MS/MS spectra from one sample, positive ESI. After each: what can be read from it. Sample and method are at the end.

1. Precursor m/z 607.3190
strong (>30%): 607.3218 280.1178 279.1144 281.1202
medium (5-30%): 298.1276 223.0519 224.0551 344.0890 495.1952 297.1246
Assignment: Best ion formula, uncertain: C33H51O6P2+. The selected precursor is its M+2 isotope peak. RT 57.2 min.

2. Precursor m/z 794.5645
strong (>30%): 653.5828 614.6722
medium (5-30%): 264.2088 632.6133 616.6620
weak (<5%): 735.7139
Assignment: Best ion formula, uncertain: C45H81NO8P+. This scan alone may not settle the call. RT 57.5 min.

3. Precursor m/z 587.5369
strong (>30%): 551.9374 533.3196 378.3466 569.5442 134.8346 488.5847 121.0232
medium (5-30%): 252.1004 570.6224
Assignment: Best ion formula, uncertain: C39H71O3+. This scan alone may not settle the call. RT 57.5 min.

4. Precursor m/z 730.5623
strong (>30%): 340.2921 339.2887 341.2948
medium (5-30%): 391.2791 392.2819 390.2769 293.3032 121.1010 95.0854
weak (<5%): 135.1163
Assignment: By mass alone: 121.1010 C9H13+, 95.0854 C7H11+. No formula scored well. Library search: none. RT 57.6 min.

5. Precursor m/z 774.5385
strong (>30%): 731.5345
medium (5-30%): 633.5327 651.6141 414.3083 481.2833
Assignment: A weak lead: PE O-38:5, C43H78NO7P, [M+Na]+. This scan alone may not settle the call. Estimated probability 0.67. RT 57.7 min.
Annotated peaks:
- 731.5345: C42H77NaO6P+ (HNCO lost)
- 633.5327: C38H75NaO3P+

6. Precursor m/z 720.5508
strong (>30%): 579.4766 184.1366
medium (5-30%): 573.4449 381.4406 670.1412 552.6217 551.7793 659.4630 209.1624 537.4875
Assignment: Best ion formula, uncertain: C39H79NO8P+. Estimated probability 0.74. RT 57.7 min.
Annotated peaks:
- 579.4766: C32H68O6P+
- 573.4449: C36H62O3P+
- 537.4875: C34H65O4+

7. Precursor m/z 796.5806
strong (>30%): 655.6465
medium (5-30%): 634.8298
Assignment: The ion is C45H83NO8P+. This scan alone may not settle the call. Much of the strong signal is not assigned to this ion. RT 57.8 min.

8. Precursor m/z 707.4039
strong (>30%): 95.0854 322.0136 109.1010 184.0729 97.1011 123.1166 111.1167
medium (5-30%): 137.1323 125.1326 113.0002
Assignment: By mass alone: 137.1323 C10H17+, 125.1326 C9H17+, 123.1166 C9H15+, 111.1167 C8H15+, 109.1010 C8H13+, 97.1011 C7H13+, 95.0854 C7H11+. No formula scored well. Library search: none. RT 57.9 min.

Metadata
Organism or sample type: Mus musculus
Mass spectrometer: LTQ Orbitrap Velos
Sample metadata: strain: C57BL/6J; extract: MPLEx chloroform/methanol, lipid phase; time: 1 days; material: brain cortex; treatment: wild-type West Nile virus; method: LC-MS/MS lipidomics, positive mode, C18 150 mm
Data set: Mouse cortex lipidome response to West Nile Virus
